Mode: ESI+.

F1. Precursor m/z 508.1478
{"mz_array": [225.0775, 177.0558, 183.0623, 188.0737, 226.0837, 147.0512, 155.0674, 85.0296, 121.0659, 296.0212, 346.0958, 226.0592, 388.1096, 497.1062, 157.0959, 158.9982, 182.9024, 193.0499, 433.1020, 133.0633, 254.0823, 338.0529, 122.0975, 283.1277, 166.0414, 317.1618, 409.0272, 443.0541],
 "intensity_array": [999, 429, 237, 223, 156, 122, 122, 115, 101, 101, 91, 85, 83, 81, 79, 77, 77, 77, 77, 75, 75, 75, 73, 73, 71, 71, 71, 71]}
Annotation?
Best ion formula, uncertain: C20H30NO12S+. A better scan would help confirm this. It comes off at 0.9 min.

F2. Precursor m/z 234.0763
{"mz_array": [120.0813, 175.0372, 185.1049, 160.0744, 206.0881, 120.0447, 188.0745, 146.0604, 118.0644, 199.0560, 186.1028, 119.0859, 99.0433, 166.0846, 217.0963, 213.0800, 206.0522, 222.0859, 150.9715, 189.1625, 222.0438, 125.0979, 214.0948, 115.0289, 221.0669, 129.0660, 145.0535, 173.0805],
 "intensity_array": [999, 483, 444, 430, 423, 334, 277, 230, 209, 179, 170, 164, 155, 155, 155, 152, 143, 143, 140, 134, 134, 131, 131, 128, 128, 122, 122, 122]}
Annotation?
Ion C12H12NO4+, likely [M+H]+ of C12H11NO4; structure open. Much of the strong signal is not assigned to this ion. It comes off at 1.9 min.

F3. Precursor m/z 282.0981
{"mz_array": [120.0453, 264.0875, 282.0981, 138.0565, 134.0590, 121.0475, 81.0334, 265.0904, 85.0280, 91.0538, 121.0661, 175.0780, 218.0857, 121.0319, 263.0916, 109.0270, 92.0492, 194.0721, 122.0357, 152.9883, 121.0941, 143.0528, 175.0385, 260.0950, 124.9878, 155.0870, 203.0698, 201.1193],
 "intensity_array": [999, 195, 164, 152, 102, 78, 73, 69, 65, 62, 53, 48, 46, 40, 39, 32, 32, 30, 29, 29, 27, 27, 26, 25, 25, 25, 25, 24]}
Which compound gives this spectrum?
Mass differences fit H2O to 264.0875, C6H10O5 to 120.0453. By mass alone: 91.0538 C7H7+, 85.0280 C4H5O2+, 81.0334 C5H5O+. Formula: undetermined. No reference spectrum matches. It comes off at 2.0 min.

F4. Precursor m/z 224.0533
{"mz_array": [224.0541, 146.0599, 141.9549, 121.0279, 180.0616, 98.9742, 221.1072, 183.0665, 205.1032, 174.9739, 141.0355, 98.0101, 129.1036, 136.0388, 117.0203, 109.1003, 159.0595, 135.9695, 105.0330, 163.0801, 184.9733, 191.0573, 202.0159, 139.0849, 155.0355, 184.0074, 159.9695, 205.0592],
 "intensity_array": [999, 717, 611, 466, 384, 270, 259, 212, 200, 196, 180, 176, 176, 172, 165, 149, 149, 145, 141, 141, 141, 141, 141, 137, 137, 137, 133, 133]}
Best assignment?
Best ion formula, uncertain: C8H11NNaO5+. Another ion of the same compound would help confirm this. Much of the strong signal is not assigned to this ion. It comes off at 0.8 min.

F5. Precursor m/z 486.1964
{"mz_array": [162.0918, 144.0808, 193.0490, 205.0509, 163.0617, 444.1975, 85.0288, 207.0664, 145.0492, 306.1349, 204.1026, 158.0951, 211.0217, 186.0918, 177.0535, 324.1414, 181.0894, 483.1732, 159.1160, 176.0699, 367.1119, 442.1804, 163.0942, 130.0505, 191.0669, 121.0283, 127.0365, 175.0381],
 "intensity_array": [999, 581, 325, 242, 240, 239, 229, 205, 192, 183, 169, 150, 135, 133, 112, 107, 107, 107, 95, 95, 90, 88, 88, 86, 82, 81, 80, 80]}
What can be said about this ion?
By mass alone: 144.0808 C10H10N+, 130.0505 C5H8NO3+, 85.0288 C4H5O2+. Formula: undetermined. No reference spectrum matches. It comes off at 1.9 min.

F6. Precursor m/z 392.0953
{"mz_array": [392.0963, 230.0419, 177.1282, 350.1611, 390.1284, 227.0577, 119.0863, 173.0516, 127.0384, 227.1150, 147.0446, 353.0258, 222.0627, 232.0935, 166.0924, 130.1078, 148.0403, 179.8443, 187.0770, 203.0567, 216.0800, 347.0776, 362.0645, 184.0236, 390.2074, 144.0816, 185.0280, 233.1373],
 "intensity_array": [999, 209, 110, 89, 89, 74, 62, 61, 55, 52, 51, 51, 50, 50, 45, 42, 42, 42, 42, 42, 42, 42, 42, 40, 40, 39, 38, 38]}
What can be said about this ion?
Mass differences fit C6H10O5 to 230.0419. Formula: undetermined. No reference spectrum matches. It comes off at 0.7 min.

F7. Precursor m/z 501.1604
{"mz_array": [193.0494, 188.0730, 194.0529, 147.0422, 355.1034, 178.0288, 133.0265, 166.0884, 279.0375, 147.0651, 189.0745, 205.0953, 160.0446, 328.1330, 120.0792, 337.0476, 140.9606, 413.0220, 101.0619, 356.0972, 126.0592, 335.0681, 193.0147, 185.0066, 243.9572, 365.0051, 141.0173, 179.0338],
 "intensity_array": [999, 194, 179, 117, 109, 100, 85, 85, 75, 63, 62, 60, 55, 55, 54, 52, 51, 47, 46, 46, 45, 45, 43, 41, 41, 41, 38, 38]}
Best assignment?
[M+H]+ of C22H28O13; a weak lead is COc1cc2ccc(=O)oc2cc1OC1OC(COC2OC(C)C(O)C(O)C2O)C(O)C(O)C1O or something close to it. Confidence 0.58. It comes off at 0.8 min.
Fragment ions: 147.0651 C6H11O4+ | 193.0494 C10H9O4+ | 355.1034 C16H19O9+
Ranked candidates for C22H28O13 [M+H]+: Cc1cc(=O)c2c(O)cc(OC3OC(C)C(OC4OC(CO)C(O)C(O)C4O)C(O)C3O)cc2o1 0.04 | COc1cc2ccc(=O)oc2cc1OC1OC(COC2OC(C)C(O)C(O)C2O)C(O)C(O)C1O 0.04 | COc1cc(OC2OC(COC3OC(C)C(O)C(O)C3O)C(O)C(O)C2O)c2oc(=O)ccc2c1 0.03 | none of these 0.89

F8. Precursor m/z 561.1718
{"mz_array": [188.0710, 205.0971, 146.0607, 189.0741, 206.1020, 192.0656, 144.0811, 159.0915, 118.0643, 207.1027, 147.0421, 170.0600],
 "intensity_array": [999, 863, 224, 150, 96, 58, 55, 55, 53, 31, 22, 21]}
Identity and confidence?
By mass alone: 159.0915 C10H11N2+, 144.0811 C10H10N+. Formula: undetermined. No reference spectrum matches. It comes off at 1.2 min.

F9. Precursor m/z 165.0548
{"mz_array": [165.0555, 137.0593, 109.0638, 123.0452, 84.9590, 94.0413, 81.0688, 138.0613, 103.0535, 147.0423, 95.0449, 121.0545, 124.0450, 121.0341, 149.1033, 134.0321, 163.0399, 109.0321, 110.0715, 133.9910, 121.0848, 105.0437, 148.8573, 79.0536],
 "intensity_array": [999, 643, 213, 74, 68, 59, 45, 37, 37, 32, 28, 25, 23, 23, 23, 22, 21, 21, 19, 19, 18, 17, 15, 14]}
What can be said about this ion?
Composition C9H9O3+; not identified further. A better scan would help confirm this. Confidence 0.98. It comes off at 1.4 min.
Fragment ions: 103.0535 C8H7+ loss of CH2O3 | 123.0452 C7H7O2+ loss of C2H2O | 137.0593 C8H9O2+ loss of CO | 165.0555 C9H9O3+ (precursor)

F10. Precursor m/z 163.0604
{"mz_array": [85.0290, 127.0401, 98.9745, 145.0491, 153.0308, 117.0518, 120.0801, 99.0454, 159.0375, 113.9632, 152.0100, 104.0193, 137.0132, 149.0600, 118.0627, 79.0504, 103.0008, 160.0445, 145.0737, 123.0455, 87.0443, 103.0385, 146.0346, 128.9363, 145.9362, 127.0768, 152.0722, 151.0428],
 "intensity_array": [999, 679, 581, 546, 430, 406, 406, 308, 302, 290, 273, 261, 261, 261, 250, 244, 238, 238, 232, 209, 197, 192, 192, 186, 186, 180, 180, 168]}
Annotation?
Mass differences fit H2O to 145.0491, 2 H2O to 127.0401, C2H4O2 to 103.0385, CH2O2 + H2O to 99.0454. By mass alone: 146.0346 C7H4N3O+, 87.0443 C4H7O2+, 85.0290 C4H5O2+. Formula: undetermined. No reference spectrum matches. It comes off at 0.5 min.

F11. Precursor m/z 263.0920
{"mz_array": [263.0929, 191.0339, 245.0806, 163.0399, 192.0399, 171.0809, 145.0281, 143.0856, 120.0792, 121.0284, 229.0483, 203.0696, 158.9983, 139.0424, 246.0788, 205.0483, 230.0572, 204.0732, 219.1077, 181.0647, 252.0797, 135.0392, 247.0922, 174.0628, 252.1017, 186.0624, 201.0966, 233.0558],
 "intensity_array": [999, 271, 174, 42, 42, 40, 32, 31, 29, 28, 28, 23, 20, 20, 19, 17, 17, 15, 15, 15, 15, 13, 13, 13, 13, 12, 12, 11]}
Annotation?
Mass differences fit H2O to 245.0806. Formula candidates: C14H15O5+ (51% of fragment height). The first would be C14H14O5 as [M+H]+. If C14H15O5+: main product ions: 245.0806 C14H13O4+, 203.0696 C12H11O3+, 191.0339 C10H7O4+, 181.0647 C13H9O+, 171.0809 C12H11O+, 163.0399 C9H7O3+, 145.0281 C9H5O2+, 143.0856 C11H11+, 121.0284 C7H5O2+. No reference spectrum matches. It comes off at 2.0 min.

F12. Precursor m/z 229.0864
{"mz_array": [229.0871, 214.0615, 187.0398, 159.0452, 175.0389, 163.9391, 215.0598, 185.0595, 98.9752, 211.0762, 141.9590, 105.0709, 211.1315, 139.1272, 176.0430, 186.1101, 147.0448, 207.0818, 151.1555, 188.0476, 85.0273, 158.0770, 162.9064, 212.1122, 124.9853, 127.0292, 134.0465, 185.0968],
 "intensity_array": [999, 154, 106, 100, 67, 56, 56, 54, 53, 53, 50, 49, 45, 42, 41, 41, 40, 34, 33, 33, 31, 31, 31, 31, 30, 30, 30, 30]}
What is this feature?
Best ion formula, uncertain: C14H13O3+. It comes off at 1.0 min.

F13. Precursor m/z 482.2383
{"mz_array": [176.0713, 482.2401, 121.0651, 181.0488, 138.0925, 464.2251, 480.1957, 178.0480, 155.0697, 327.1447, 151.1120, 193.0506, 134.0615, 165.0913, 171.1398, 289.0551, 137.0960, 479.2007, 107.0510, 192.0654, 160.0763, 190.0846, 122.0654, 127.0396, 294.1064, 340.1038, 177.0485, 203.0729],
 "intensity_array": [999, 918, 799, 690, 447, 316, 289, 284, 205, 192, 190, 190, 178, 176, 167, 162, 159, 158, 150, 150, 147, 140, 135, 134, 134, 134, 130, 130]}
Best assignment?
By mass alone: 165.0913 C10H13O2+, 151.1120 C10H15O+, 137.0960 C9H13O+, 127.0396 C6H7O3+, 121.0651 C8H9O+. Formula: undetermined. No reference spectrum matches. It comes off at 1.7 min.

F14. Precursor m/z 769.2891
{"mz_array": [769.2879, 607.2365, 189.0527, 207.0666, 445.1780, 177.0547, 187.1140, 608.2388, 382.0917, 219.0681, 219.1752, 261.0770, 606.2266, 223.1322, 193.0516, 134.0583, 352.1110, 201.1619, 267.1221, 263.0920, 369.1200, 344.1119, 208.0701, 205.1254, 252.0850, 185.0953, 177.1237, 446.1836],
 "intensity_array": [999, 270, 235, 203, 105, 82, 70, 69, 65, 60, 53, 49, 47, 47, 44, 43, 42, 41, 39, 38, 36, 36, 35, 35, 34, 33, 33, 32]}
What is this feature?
Best ion formula, uncertain: C34H50NaO18+. A better scan would help confirm this. It comes off at 1.8 min.

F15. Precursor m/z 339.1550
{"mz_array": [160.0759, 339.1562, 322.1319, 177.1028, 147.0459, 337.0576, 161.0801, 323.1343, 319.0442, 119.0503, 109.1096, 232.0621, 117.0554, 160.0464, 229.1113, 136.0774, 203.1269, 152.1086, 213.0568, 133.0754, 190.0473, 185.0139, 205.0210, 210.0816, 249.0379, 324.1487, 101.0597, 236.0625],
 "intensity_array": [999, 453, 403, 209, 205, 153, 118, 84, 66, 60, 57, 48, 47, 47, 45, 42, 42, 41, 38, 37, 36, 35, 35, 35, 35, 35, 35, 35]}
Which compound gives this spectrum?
Best ion formula, uncertain: C16H23N2O6+. Confidence 0.60. It comes off at 0.6 min.
Fragment ions: 117.0554 C5H9O3+ | 160.0759 C10H10NO+ | 177.1028 C10H13N2O+ | 339.1562 C16H23N2O6+ (precursor)

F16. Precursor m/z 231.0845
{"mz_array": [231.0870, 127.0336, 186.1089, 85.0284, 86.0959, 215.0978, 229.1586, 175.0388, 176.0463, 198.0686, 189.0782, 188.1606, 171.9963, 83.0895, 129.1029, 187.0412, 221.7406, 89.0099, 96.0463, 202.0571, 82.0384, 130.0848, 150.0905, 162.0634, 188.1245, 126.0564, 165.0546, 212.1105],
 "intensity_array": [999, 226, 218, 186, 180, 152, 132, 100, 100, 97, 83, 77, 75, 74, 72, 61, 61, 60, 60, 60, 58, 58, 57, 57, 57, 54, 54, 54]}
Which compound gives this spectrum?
By mass alone: 85.0284 C4H5O2+. Formula: undetermined. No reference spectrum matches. It comes off at 0.4 min.

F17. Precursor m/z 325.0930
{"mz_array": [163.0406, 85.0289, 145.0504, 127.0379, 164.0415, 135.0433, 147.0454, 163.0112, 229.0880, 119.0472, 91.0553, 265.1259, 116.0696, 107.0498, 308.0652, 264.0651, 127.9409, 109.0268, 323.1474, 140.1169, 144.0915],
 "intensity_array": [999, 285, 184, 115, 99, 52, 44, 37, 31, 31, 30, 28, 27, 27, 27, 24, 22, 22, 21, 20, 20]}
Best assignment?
Mass differences fit C6H10O5 to 163.0406. By mass alone: 85.0289 C4H5O2+. Formula: undetermined. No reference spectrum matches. It comes off at 1.4 min.

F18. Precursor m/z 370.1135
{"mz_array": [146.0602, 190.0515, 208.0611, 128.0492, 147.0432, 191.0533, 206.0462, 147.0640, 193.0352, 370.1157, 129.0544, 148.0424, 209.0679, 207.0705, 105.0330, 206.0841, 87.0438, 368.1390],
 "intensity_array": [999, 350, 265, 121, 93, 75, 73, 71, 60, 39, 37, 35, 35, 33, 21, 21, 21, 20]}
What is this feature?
Ion C16H20NO9+, likely [M+H]+ of C16H19NO9; structure open. Confidence 0.83. It comes off at 1.1 min.
Fragment ions: 128.0492 C9H6N+ | 146.0602 C9H8NO+ | 193.0352 C6H9O7+ | 208.0611 C10H10NO4+ | 370.1157 C16H20NO9+ (precursor)
Ranked candidates for C16H19NO9 [M+H]+: O=C(O)CC1(O)C(=O)N(C2OC(CO)C(O)C(O)C2O)c2ccccc21 0.09 | O=C(O)CC1(OC2OC(CO)C(O)C(O)C2O)C(=O)Nc2ccccc21 0.05 | none of these 0.86

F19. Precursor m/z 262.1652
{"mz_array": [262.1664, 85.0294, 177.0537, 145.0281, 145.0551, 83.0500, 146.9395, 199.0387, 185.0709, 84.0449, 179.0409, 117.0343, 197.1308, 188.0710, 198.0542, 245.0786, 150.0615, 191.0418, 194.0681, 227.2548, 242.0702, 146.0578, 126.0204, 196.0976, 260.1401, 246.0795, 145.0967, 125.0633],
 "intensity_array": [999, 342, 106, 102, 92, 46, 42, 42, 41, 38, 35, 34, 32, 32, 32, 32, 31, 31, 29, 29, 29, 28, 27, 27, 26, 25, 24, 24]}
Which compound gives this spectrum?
By mass alone: 84.0449 C4H6NO+. Formula: undetermined. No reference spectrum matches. It comes off at 0.7 min.

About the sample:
Organism: Citrus sinensis
Acquired on: maXis 4G
Preparation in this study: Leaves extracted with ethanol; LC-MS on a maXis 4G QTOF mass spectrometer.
Run details: method: maXis 4G LC-MS; extract: ethanol; material: leaf
Data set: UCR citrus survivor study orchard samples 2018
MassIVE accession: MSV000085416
